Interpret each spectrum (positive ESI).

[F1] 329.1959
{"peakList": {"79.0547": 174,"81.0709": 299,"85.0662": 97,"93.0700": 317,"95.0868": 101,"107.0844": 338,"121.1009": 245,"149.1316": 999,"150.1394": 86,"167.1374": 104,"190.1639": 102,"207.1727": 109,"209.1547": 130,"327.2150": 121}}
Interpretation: Ion C17H29O6+, likely [M+H]+ of C17H28O6; structure open. A better scan would help confirm this. Elutes at 3.7 min.
Assigned peaks: m/z 79.0547 C6H7+; m/z 81.0709 C6H9+; m/z 93.0700 C7H9+; m/z 121.1009 C9H13+; m/z 149.1316 C11H17+ (C6H12O6 lost); m/z 209.1547 C13H21O2+ (C4H8O4 lost)

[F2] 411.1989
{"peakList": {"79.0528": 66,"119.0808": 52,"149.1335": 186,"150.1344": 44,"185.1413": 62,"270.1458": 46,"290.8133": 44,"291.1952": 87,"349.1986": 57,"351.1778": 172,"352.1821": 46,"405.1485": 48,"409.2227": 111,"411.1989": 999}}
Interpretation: Best ion formula, uncertain: C19H32NaO8+. Elutes at 3.7 min.

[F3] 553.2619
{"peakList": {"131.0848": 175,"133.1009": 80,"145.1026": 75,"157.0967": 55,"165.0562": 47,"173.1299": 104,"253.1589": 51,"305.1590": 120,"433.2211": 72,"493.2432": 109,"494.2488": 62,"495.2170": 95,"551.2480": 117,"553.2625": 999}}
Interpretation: Ion formula C26H42NaO11+; adduct and structure open. A better scan would help confirm this. Elutes at 3.7 min.

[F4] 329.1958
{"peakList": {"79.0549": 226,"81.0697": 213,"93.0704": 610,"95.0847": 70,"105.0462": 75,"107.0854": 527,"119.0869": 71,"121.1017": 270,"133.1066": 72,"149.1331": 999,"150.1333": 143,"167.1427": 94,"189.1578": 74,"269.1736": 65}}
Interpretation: Ion C17H29O6+, likely [M+H]+ of C17H28O6; structure open. Elutes at 3.7 min.
Assigned peaks: m/z 79.0549 C6H7+; m/z 81.0697 C6H9+; m/z 93.0704 C7H9+; m/z 95.0847 C7H11+; m/z 107.0854 C8H11+; m/z 121.1017 C9H13+; m/z 149.1331 C11H17+ (C6H12O6 lost); m/z 167.1427 C11H19O+ (C6H10O5 lost); m/z 269.1736 C15H25O4+ (C2H4O2 lost)

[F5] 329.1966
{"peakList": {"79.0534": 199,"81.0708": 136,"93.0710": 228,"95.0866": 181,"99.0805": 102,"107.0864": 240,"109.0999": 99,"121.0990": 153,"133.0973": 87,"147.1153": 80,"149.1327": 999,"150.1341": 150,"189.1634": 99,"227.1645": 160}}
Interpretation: Ion C17H29O6+, likely [M+H]+ of C17H28O6; structure open. Elutes at 3.8 min.
Assigned peaks: m/z 79.0534 C6H7+; m/z 81.0708 C6H9+; m/z 95.0866 C7H11+; m/z 99.0805 C6H11O+; m/z 107.0864 C8H11+; m/z 149.1327 C11H17+ (C6H12O6 lost); m/z 189.1634 C14H21+ (C3H8O6 lost); m/z 227.1645 C13H23O3+ (C4H6O3 lost)

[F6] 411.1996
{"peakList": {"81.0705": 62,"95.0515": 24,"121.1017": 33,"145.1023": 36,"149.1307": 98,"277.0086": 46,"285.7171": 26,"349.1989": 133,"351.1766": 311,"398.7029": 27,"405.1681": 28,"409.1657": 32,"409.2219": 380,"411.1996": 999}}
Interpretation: Ion C19H32NaO8+, likely [M+Na]+ of C19H32O8; structure open. Elutes at 3.8 min.
Assigned peaks: m/z 81.0705 C6H9+; m/z 121.1017 C9H13+; m/z 349.1989 C18H30NaO5+ (CH2O3 lost); m/z 351.1766 C17H28NaO6+ (C2H4O2 lost); m/z 411.1996 precursor

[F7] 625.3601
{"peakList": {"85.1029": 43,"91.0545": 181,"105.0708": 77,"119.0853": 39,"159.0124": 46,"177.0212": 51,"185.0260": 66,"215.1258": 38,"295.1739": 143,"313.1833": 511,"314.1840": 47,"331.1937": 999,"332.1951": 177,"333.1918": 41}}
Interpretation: Best ion formula, uncertain: C34H57O6S2+. Likely class: Benzene and substituted derivatives. Elutes at 3.8 min.
Assigned peaks: m/z 91.0545 C7H7+; m/z 105.0708 C8H9+; m/z 177.0212 C6H9O4S+; m/z 185.0260 C8H9O3S+; m/z 295.1739 C17H27O2S+; m/z 313.1833 C17H29O3S+; m/z 331.1937 C17H31O4S+; m/z 333.1918 C17H33O2S2+

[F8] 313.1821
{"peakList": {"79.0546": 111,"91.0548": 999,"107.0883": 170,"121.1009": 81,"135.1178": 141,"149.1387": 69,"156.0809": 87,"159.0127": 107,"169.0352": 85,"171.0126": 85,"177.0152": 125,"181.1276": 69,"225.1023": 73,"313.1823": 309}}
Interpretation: Fragments with one fitting formula: 135.1178 C10H15+, 121.1009 C9H13+, 91.0548 C7H7+, 79.0546 C6H7+. Ranked ion formulas (unconfirmed): C17H29O3S+ (score 0.12, explains 38%). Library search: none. Elutes at 3.8 min.

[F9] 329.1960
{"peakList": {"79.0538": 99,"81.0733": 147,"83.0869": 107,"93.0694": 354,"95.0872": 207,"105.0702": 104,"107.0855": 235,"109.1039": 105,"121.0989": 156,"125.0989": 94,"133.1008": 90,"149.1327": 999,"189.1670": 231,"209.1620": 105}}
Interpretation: Ion C17H29O6+, likely [M+H]+ of C17H28O6; structure open. A better scan would help confirm this. Elutes at 3.8 min.
Assigned peaks: m/z 79.0538 C6H7+; m/z 93.0694 C7H9+; m/z 105.0702 C8H9+; m/z 107.0855 C8H11+; m/z 133.1008 C10H13+ (C7H16O6 lost); m/z 149.1327 C11H17+ (C6H12O6 lost)

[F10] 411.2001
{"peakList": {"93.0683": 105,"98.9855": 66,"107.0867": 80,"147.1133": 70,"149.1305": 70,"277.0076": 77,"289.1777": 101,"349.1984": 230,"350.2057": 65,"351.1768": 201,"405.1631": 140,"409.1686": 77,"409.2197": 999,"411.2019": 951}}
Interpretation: Ion formula C19H32NaO8+; adduct and structure open. A better scan would help confirm this. Elutes at 3.8 min.

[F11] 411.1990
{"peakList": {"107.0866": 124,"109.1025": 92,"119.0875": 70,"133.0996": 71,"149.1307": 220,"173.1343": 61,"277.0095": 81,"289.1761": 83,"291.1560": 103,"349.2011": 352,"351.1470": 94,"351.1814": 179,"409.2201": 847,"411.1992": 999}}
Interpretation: Ion formula C19H32NaO8+; adduct and structure open. A better scan would help confirm this. Elutes at 3.8 min.

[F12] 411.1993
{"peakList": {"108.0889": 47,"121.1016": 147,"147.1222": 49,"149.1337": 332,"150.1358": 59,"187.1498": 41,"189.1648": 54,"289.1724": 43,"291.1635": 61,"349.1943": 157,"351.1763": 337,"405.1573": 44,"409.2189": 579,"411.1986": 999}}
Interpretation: Ion formula C19H32NaO8+; adduct and structure open. A better scan would help confirm this. Elutes at 3.8 min.

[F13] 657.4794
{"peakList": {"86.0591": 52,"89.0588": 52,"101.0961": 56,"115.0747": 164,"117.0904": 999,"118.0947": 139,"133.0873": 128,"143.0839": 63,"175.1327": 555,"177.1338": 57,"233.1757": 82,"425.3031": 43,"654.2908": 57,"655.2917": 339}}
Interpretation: [M+H]+ of C33H68O12, probably PPG (11), CC(O)COC(C)COC(C)COC(C)COC(C)COC(C)COC(C)COC(C)COC(C)COC(C)COC(C)CO. Elutes at 3.8 min.
Candidates for C33H68O12 [M+H]+, with the chance of each: PPG (11), CC(O)COC(C)COC(C)COC(C)COC(C)COC(C)COC(C)COC(C)COC(C)COC(C)COC(C)CO (83%); not listed (17%)
Assigned peaks: m/z 89.0588 C4H9O2+ (piece *COC(C)CO); m/z 101.0961 C6H13O+; m/z 115.0747 C6H11O2+; m/z 117.0904 C6H13O2+; m/z 175.1327 C9H19O3+; m/z 233.1757 C12H25O4+

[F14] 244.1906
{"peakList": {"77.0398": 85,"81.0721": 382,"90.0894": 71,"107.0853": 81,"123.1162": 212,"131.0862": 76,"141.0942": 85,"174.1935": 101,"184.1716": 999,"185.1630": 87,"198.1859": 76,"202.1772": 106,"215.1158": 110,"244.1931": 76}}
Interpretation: Best ion formula, uncertain: C13H26NO3+. Much of the strong signal is not assigned to this ion. Elutes at 3.8 min.

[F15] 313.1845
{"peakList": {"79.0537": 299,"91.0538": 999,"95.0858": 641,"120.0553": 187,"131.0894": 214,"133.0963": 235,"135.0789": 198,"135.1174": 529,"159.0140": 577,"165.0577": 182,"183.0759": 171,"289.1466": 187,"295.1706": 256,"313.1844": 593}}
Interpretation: Fragments with one fitting formula: 135.1174 C10H15+, 95.0858 C7H11+, 91.0538 C7H7+, 79.0537 C6H7+. No formula scored well. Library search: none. Elutes at 3.8 min.

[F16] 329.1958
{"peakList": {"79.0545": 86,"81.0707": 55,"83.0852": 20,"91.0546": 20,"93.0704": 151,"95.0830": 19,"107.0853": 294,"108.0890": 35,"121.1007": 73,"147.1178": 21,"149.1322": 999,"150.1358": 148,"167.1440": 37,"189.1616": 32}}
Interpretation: Ion C17H29O6+, likely [M+H]+ of C17H28O6; structure open. Elutes at 3.8 min.
Assigned peaks: m/z 79.0545 C6H7+; m/z 81.0707 C6H9+; m/z 93.0704 C7H9+; m/z 107.0853 C8H11+; m/z 121.1007 C9H13+; m/z 149.1322 C11H17+ (C6H12O6 lost)

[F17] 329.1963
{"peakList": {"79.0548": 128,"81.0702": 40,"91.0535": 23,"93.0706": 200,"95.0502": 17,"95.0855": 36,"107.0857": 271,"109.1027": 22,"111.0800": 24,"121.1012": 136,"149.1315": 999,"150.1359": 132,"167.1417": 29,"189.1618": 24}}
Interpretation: Ion formula C17H29O6+; adduct and structure open. A better scan would help confirm this. Elutes at 3.8 min.

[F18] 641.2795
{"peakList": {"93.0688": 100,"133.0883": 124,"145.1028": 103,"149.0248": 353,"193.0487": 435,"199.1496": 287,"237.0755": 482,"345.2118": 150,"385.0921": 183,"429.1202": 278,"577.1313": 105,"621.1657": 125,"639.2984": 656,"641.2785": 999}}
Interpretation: No formula scored well. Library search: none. Elutes at 3.8 min.

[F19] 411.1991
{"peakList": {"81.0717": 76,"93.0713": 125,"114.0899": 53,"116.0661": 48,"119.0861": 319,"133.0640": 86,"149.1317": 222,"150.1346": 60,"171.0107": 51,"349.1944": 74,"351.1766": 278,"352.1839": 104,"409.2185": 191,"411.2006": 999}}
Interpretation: Best ion formula, uncertain: C19H32NaO8+. Elutes at 3.9 min.
Assigned peaks: m/z 119.0861 C9H11+; m/z 133.0640 C9H9O+; m/z 149.1317 C11H17+; m/z 351.1766 C17H28NaO6+ (C2H4O2 lost); m/z 411.2006 precursor

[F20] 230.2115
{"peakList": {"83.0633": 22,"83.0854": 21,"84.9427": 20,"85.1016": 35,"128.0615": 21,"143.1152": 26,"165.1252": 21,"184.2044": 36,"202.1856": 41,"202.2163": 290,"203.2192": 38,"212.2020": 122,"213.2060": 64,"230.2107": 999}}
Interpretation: Ion C13H28NO2+, likely [M+H]+ of C13H27NO2; structure open. A better scan would help confirm this. Elutes at 3.9 min.
Assigned peaks: m/z 83.0854 C6H11+ (C7H17NO2 lost); m/z 85.1016 C6H13+ (C7H15NO2 lost); m/z 202.2163 C12H28NO+ (CO lost); m/z 212.2020 C13H26NO+ (H2O lost); m/z 230.2107 precursor

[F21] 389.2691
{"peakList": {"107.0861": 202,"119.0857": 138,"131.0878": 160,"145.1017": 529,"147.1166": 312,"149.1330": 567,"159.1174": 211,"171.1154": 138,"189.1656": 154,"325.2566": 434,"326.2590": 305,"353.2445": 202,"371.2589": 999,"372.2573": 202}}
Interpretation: Ion C24H37O4+, likely [M+H]+ of C24H36O4; structure open. Elutes at 3.9 min.
Assigned peaks: m/z 107.0861 C8H11+; m/z 119.0857 C9H11+; m/z 145.1017 C11H13+; m/z 147.1166 C11H15+; m/z 149.1330 C11H17+; m/z 159.1174 C12H15+; m/z 326.2590 C23H34O+•; m/z 371.2589 C24H35O3+ (H2O lost)

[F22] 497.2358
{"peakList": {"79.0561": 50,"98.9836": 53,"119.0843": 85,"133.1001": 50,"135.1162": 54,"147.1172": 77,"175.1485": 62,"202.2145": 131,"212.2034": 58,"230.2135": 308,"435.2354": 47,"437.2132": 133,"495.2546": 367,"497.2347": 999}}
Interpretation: Neutral losses: C2H4O2 to 437.2132. Fragments with one fitting formula: 147.1172 C11H15+, 135.1162 C10H15+. No formula scored well. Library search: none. Elutes at 3.9 min.

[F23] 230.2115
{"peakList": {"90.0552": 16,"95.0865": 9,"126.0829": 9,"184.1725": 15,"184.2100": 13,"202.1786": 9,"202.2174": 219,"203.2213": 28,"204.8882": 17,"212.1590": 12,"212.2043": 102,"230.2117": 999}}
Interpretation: Ion C13H28NO2+, likely [M+H]+ of C13H27NO2; structure open. A better scan would help confirm this. Elutes at 3.9 min.
Assigned peaks: m/z 90.0552 C3H8NO2+ (C10H20 lost); m/z 202.2174 C12H28NO+ (CO lost); m/z 230.2117 precursor

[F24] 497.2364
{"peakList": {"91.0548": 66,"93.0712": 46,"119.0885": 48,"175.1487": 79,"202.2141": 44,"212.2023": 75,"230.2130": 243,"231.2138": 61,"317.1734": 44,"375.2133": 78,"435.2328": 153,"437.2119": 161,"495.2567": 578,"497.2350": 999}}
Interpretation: Fragments with one fitting formula: 91.0548 C7H7+. No formula scored well. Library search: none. Elutes at 3.9 min.

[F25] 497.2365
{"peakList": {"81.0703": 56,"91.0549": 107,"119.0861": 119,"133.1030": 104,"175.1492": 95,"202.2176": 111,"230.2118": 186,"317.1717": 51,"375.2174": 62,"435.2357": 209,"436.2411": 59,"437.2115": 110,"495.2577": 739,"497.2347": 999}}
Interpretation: Fragments with one fitting formula: 119.0861 C9H11+, 91.0549 C7H7+, 81.0703 C6H9+. No formula scored well. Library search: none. Elutes at 3.9 min.

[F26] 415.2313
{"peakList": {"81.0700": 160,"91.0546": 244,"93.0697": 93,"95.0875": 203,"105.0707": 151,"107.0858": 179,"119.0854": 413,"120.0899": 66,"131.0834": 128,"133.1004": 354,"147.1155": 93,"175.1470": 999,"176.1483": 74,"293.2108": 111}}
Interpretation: Best ion formula, uncertain: C21H35O8+. A better scan would help confirm this. Elutes at 4.0 min.
Assigned peaks: m/z 81.0700 C6H9+; m/z 91.0546 C7H7+; m/z 93.0697 C7H9+; m/z 105.0707 C8H9+; m/z 107.0858 C8H11+; m/z 119.0854 C9H11+; m/z 133.1004 C10H13+; m/z 293.2108 C18H29O3+ (C3H6O5 lost)

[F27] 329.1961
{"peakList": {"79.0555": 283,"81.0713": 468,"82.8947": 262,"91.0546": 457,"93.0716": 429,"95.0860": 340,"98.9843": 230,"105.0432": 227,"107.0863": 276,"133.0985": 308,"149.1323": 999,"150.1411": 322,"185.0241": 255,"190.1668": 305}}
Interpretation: Best ion formula, uncertain: C17H29O6+. Elutes at 4.0 min.

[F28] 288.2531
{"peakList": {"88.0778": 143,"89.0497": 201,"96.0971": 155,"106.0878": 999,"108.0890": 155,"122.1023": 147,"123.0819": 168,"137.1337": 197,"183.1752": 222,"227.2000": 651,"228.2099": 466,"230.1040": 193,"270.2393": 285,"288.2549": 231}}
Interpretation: Ion formula C16H34NO3+; adduct and structure open. Elutes at 4.0 min.

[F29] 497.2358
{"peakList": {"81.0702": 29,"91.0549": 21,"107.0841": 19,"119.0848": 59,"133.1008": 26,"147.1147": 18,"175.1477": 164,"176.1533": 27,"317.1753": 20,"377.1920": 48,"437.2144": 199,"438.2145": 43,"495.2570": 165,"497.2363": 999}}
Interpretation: Best ion formula, uncertain: C23H38NaO10+. Elutes at 4.0 min.
Assigned peaks: m/z 81.0702 C6H9+; m/z 91.0549 C7H7+; m/z 119.0848 C9H11+; m/z 133.1008 C10H13+; m/z 175.1477 C13H19+; m/z 377.1920 C19H30NaO6+ (C4H8O4 lost); m/z 437.2144 C21H34NaO8+ (C2H4O2 lost); m/z 497.2363 precursor

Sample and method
Species: Homo sapiens
Acquired on: maXis
Run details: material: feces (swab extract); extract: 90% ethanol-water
Title: AMG Veg 500 09222016
MassIVE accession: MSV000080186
